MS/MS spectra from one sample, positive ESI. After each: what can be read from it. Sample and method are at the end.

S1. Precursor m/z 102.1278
58.0657 = 3 (C3H8N+ (loss of C3H8)), 60.0449 = 3, 61.0289 = 2, 72.9178 = 1, 74.0604 = 7, 74.0969 = 15 (C4H12N+ (loss of C2H4)), 85.0291 = 5, 100.1387 = 1, 102.1278 = 100 (C6H16N+ precursor)
Result: [M+H]+ of C6H15N, probably Triethylamine, CCN(CC)CC. Class: Organonitrogen compounds. Confidence 0.79. tR 582 s.
Candidates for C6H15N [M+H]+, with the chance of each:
Triethylamine, CCN(CC)CC 79%
other 21%

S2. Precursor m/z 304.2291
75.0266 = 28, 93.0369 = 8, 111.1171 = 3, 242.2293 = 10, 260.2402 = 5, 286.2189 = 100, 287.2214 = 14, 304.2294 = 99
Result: Tentative formulas, best first: C16H34NO2S+ (78% of fragment height). Mass differences fit H2O to 286.2189. tR 582 s.

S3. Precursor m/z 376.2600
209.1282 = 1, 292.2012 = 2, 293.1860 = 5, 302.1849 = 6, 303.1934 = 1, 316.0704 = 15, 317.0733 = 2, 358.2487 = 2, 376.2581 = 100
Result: Ion formula probably C21H34N3O3+. tR 579 s.

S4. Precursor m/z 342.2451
58.0582 = 5, 75.0266 = 100 (C3H7S+), 93.0367 = 12 (C3H9OS+), 109.1012 = 6 (C8H13+), 117.0731 = 11 (C6H13S+), 179.2044 = 6, 317.3701 = 7
Result: Ion formula probably C19H36NO2S+. Confidence 0.83. tR 585 s.

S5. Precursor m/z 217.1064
69.0704 = 77 (C5H9+), 83.0494 = 11 (C5H7O+), 89.0601 = 8 (C4H9O2+), 98.0244 = 6, 101.0602 = 12 (C5H9O2+), 111.0439 = 55 (C6H7O2+), 111.1169 = 61 (C8H15+), 129.0693 = 11, 155.0698 = 100 (C8H11O3+ (loss of C2H6O2)), 168.7961 = 6, 173.0804 = 88 (C8H13O4+ (loss of C2H4O)), 174.0836 = 7, 217.1059 = 82 (C10H17O5+ precursor)
Result: [M+H]+ of C10H16O5; best candidate, uncertain: Lactone G (AA-DEG), O=C1CCCCC(=O)OCCOCCO1. Confidence 0.67. tR 584 s.
Candidates, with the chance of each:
Lactone G (AA-DEG), O=C1CCCCC(=O)OCCOCCO1 as [M+H]+ 67%
bis(2-hydroxyethyl) hexanedioate, O=C(CCCCC(=O)OCCO)OCCO as [M+H-H2O]+ 7%
6-[2-(2-hydroxyethoxy)ethoxy]-6-oxohexanoic acid, O=C(O)CCCCC(=O)OCCOCCO as [M+H-H2O]+ 6%
other 20%

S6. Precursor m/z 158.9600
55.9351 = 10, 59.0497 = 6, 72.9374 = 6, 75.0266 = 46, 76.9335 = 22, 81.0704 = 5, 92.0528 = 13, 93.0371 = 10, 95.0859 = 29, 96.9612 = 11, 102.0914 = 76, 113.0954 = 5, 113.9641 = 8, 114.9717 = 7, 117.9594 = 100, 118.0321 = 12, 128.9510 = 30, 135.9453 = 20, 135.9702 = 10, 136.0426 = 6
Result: Reads as inorganic or metal-containing ion. A better scan would help confirm this. Confidence 0.72. tR 580 s.

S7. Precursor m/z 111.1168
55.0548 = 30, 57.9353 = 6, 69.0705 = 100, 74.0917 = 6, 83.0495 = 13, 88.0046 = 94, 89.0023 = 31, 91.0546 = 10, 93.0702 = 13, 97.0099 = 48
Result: Composition C8H15+; not identified further. tR 580 s.

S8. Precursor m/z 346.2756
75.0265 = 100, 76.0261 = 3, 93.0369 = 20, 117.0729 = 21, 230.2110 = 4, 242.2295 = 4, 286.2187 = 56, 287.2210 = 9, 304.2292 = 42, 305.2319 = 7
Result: Tentative formulas, best first: C19H40NO2S+ (79% of fragment height). Mass differences fit C3H6 to 304.2292. tR 578 s.

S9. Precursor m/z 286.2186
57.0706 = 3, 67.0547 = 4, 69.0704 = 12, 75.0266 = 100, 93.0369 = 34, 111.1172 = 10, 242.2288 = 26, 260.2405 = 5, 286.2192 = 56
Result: Tentative formulas, best first: C16H32NOS+ (60% of fragment height). If right, neutral C16H31NOS, [M+H]+. Under C16H32NOS+: assigned ions: 111.1172 C8H15+, 93.0369 C3H9OS+, 75.0266 C3H7S+, 69.0704 C5H9+. tR 580 s.

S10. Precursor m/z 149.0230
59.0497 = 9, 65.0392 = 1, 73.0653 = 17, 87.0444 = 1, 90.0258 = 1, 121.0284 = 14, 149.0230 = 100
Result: Composition C8H5O3+; not identified further. A better scan would help confirm this. tR 579 s.

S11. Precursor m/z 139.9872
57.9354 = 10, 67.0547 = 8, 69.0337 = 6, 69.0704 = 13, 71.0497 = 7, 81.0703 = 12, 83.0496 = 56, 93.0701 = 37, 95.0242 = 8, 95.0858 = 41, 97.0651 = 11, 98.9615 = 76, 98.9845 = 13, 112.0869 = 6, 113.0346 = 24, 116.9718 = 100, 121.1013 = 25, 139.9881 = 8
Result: No confident match or formula. tR 581 s.

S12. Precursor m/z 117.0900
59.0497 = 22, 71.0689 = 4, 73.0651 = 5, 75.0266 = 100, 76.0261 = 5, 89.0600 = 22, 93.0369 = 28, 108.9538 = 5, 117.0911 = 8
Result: Composition C6H13O2+; not identified further. A better scan would help confirm this. Much of the strong signal is not assigned to this ion. tR 583 s.

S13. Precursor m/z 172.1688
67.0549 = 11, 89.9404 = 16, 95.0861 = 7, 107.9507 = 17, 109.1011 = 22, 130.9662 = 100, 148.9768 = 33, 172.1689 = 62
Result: Ion formula probably C10H22NO+. A better scan would help confirm this. Much of the strong signal is not assigned to this ion. tR 581 s.

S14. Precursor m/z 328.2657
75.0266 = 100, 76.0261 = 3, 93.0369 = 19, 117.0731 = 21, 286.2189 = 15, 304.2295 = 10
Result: Tentative formulas, best first: C19H38NOS+ (72% of fragment height). Mass differences fit C3H6 to 286.2189. tR 579 s.

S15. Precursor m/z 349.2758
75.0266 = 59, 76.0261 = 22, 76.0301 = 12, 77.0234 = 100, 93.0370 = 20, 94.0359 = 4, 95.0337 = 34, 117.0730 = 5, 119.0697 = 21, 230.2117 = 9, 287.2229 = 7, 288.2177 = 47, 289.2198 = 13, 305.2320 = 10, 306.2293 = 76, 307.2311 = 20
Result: Low-mass fragments fit 119.0697 C5H11O3+, 77.0234 C2H5O3+. tR 582 s.

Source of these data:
Listed for the study as a whole: Bacteria, Fungi
Mass spectrometer: Q Exactive Plus
Study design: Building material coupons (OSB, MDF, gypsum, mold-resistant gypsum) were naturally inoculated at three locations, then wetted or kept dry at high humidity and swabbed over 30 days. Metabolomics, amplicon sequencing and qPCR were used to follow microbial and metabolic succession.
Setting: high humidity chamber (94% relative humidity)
Material: building material coupon swab
Dataset: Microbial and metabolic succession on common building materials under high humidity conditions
Keywords: metabolomics, built environment
